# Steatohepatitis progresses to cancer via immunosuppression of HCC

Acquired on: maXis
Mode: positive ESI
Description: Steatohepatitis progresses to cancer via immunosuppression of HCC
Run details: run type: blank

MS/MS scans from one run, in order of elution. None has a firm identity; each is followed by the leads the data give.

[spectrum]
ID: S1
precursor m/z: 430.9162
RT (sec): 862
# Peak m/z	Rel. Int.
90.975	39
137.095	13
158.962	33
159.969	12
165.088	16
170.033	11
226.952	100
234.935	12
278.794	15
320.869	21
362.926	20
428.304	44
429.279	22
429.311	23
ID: Reads as inorganic or metal-containing ion. This scan alone may not settle the call.

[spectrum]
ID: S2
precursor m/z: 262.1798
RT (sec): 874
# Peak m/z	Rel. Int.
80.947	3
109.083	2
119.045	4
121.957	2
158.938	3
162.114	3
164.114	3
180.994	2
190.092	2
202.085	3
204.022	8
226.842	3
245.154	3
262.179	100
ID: Best ion formula, uncertain: C16H24NO2+. This scan alone may not settle the call.

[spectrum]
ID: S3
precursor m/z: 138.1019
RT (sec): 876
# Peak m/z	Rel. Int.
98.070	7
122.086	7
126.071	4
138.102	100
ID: Composition C7H12N3+; not identified further. This scan alone may not settle the call.

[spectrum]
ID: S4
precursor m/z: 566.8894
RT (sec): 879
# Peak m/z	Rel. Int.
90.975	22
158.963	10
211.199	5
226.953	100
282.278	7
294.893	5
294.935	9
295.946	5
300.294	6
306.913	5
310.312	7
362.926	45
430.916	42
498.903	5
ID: Reads as inorganic or metal-containing ion.

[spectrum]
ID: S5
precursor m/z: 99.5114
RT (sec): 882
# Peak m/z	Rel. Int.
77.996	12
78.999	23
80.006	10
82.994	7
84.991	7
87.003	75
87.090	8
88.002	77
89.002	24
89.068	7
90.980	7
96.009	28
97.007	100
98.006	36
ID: No formula scored well. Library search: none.

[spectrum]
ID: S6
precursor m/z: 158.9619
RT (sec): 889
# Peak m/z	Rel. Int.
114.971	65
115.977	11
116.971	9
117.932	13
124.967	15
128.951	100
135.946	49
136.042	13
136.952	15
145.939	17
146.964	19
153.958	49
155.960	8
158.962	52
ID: Reads as inorganic or metal-containing ion.

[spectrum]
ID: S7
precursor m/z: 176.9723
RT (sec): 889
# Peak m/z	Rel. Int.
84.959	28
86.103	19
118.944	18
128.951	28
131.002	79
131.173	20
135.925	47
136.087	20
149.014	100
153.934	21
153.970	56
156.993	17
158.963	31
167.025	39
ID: Best ion formula, uncertain: CH7O6P2+. Much of the strong signal is not assigned to this ion.

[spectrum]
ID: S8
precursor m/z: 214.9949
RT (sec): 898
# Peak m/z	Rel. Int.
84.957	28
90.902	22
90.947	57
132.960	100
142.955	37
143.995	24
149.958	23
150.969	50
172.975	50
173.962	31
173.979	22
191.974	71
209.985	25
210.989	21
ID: Reads as inorganic or metal-containing ion. This scan alone may not settle the call.

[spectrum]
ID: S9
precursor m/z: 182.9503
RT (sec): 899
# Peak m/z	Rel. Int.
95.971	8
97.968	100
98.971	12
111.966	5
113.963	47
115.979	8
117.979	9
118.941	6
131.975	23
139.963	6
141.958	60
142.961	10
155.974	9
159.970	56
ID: Reads as inorganic or metal-containing ion.

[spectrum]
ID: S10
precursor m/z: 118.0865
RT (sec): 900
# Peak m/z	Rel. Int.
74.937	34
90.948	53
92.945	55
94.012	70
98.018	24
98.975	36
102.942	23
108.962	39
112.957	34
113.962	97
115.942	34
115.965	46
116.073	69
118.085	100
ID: Best ion formula, uncertain: C5H12NO2+. Much of the strong signal is not assigned to this ion.
